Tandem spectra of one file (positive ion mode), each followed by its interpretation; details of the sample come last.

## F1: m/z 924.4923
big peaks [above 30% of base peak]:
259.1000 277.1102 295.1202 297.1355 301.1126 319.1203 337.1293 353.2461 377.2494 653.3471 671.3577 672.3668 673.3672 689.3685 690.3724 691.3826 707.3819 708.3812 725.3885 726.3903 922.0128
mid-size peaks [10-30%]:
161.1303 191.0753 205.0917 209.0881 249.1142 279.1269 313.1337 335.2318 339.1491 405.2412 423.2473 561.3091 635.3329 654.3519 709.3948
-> Tentatively CC1C=CC=CC=CC=CC=CC=CC=CC(OC2OC(C)C(O)C(N)C2O)CC2OC(O)(CC(O)CC(O)CC(O)CC(O)CC(O)CC(=O)OC(C)C(C)C1O)CC(O)C2C(=O)O or a related isomer (C47H73NO17, [M+H]+). Confidence 0.53. Elutes at 3.8 min.
Structure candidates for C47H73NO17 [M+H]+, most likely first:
Amphotericin B, CC1C=CC=CC=CC=CC=CC=CC=CC(OC2OC(C)C(O)C(N)C2O)CC2OC(O)(CC(O)CC(O)C(O)CCC(O)CC(O)CC(=O)OC(C)C(C)C1O)CC(O)C2C(=O)O, p=27%
CC1C=CC=CC=CC=CC=CC=CC=CC(OC2OC(C)C(O)C(N)C2O)CC2OC(O)(CC(O)C(O)CCC(O)CC(O)CC(O)CC(=O)OC(C)C(C)C1O)CC(O)C2C(=O)O, p=22%
AmBiosone, CC1C=CC=CC=CC=CC=CC=CC=CC(OC2OC(C)C(O)C(N)C2O)CC2OC(O)(CC(O)CC(O)CCC(O)C(O)CC(O)CC(=O)OC(C)C(C)C1O)CC(O)C2C(=O)O, p=15%
CC1C=CC=CC=CC=CC=CC=CC=CC(OC2OC(C)C(O)C(N)C2O)CC2OC(O)(CC(O)CC(O)CCC(O)CC(O)CC(O)C(=O)OC(C)C(C)C1O)CC(O)C2C(=O)O, p=5%
CC1C=CC=CC=CC=CC=CC=CC=CC(OC2OC(C)C(O)C(N)C2O)CC2OC(O)(CC(O)CC(O)CC(O)CC(O)CC(O)CC(=O)OC(C)C(C)C1O)CC(O)C2C(=O)O, p=3%
other, p=28%
Assigned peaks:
708.3812: C33H58NO15+
707.3819: C34H59O15+
691.3826: C30H59O17+
672.3668: C33H54NO13+
635.3329: C30H51O14+
561.3091: C31H45O9+
405.2412: C27H33O3+
377.2494: C26H33O2+
353.2461: C24H33O2+
337.1293: C17H21O7+
319.1203: C17H19O6+
301.1126: C10H21O10+
297.1355: C15H21O6+
295.1202: C15H19O6+
277.1102: C15H17O5+
249.1142: C14H17O4+

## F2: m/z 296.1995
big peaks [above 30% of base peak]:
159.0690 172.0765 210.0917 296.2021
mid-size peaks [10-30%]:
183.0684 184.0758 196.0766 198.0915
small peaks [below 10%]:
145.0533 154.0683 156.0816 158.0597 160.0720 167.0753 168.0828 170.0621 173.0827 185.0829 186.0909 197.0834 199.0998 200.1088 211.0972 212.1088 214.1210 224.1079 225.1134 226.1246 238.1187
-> Best ion formula, uncertain: C20H26NO+. Confidence 0.81. Elutes at 5.2 min.
Assigned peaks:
296.2021: precursor
224.1079: C15H14NO+
212.1088: C14H14NO+
210.0917: C14H12NO+
198.0915: C13H12NO+
196.0766: C13H10NO+
186.0909: C12H12NO+
184.0758: C12H10NO+
172.0765: C11H10NO+
158.0597: C10H8NO+

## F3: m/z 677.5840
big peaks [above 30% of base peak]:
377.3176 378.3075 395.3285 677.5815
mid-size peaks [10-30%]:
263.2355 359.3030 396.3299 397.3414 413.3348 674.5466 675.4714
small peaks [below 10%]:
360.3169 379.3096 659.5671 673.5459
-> Tentatively CCCCCCCCC=CCCCCCCCC(=O)OC(C=CCCCCCCCC)CCCCCCC(=O)NC(CCCN)C(=O)O or a related isomer (C41H76N2O5, [M+H]+). Confidence 0.52. Elutes at 9.4 min.
Structure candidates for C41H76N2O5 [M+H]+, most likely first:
CCCCCCCCC=CCCCCCCCC(=O)OC(C=CCCCCCCCC)CCCCCCC(=O)NC(CCCN)C(=O)O, p=24%
other, p=76%
Assigned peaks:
677.5815: precursor
397.3414: C23H45N2O3+
395.3285: C23H43N2O3+
377.3176: C23H41N2O2+
263.2355: C13H31N2O3+

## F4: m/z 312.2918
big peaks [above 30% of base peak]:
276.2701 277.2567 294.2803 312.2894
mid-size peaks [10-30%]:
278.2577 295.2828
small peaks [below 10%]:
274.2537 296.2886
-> C19H38NO2+; most likely C19H37NO2 as [M+H]+. No structure assigned. Confidence 0.75. Elutes at 4.8 min.
Assigned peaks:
312.2894: precursor
294.2803: C19H36NO+
276.2701: C19H34N+

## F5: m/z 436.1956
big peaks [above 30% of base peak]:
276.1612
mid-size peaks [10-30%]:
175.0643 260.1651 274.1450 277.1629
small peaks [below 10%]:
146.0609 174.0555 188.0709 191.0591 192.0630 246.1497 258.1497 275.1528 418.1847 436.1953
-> Best ion formula, uncertain: C22H30NO8+. Confidence 0.59. Elutes at 3.5 min.
Assigned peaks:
436.1953: precursor
418.1847: C22H28NO7+
276.1612: C16H22NO3+
274.1450: C16H20NO3+
260.1651: C16H22NO2+
174.0555: C10H8NO2+

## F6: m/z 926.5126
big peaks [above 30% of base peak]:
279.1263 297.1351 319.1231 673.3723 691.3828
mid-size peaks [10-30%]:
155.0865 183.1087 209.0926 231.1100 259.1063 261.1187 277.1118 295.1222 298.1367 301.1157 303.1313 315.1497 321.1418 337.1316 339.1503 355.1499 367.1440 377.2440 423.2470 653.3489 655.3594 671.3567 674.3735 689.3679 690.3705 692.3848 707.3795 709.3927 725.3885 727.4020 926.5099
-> [M+H]+ of C47H75NO17; probably Nystatin, CC1C=CC=CCCC=CC=CC=CC=CC(OC2OC(C)C(O)C(N)C2O)CC2OC(O)(CC(O)C(O)CCC(O)CC(O)CC(O)CC(=O)OC(C)C(C)C1O)CC(O)C2C(=O)O or a near isomer. Likely class: Organooxygen compounds. Confidence 0.88. Elutes at 3.6 min.
Structure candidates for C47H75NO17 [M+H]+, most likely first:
Amphotericin A, CC1C=CC=CCCC=CC=CC=CC=CC(OC2OC(C)C(O)C(N)C2O)CC2OC(O)(CC(O)CC(O)C(O)CCC(O)CC(O)CC(=O)OC(C)C(C)C1O)CC(O)C2C(=O)O, p=15%
Nystatin, CC1C=CC=CCCC=CC=CC=CC=CC(OC2OC(C)C(O)C(N)C2O)CC2OC(O)(CC(O)C(O)CCC(O)CC(O)CC(O)CC(=O)OC(C)C(C)C1O)CC(O)C2C(=O)O, p=10%
CC1C=CC=CCCC=CC=CC=CC=CCC(OC2OC(C)C(O)C(N)C2O)C2OC(O)(CC(O)C(O)CCC(O)CC(O)CC(O)CC(=O)OC(C)C(C)C1O)CC(O)C2C(=O)O, p=5%
CC1C=CC=CCCC=CC=CC=CC=CC(OC2OC(C)C(O)C(N)C2O)CC(O)C(C(=O)O)C(O)CC(=O)CC(O)C(O)CCC(O)CC(O)CC(O)CC(=O)OC(C)C(C)C1O, p=4%
CC(O)C(C)C1OC(=O)CC(O)CC(O)CC(O)CCC(O)C(O)CC2(O)CC(O)C(C(=O)O)C(CC(OC3OC(C)C(O)C(N)C3O)C=CC=CC=CC=CCCC=CC=CC1C)O2, p=3%
other, p=63%
Assigned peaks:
926.5099: precursor
691.3828: C30H59O17+
689.3679: C30H57O17+
673.3723: C30H57O16+
671.3567: C30H55O16+
655.3594: C30H55O15+
355.1499: C28H19+
337.1316: C17H21O7+
319.1231: C10H23O11+
303.1313: C10H23O10+
301.1157: C10H21O10+
297.1351: C15H21O6+
155.0865: C12H11+

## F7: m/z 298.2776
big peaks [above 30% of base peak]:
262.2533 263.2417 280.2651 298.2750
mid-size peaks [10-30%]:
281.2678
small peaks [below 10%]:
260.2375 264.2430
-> Best ion formula, uncertain: C18H36NO2+. Confidence 0.52. Elutes at 4.4 min.
Assigned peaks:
298.2750: precursor
280.2651: C18H34NO+
262.2533: C18H32N+

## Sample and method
Organisms in the study include: Streptomyces cattleya RLe1, Streptomyces mobaraensis RLe3, Streptomyces albospinus RLe7, Streptomyces sp. RLe9
Acquired on: micrOTOF-Q II
Preparation in this study: Cultures extracted with MeOH/ACN; LC-MS/MS on micrOTOF-Q II.
Sample: material: culture extract; treatment: co-culture with Pseudomonas aeruginosa PAO1; extract: MeOH/ACN
Title: Endophytic actinobacteria L ericoides interacting with Pathogens Bs3610 and PAO1
Keywords: Lychnophora ericoides, Actinobacteria, Endophytes, Streptomyces, Kitasatospora, Bacillus subtilis 3610
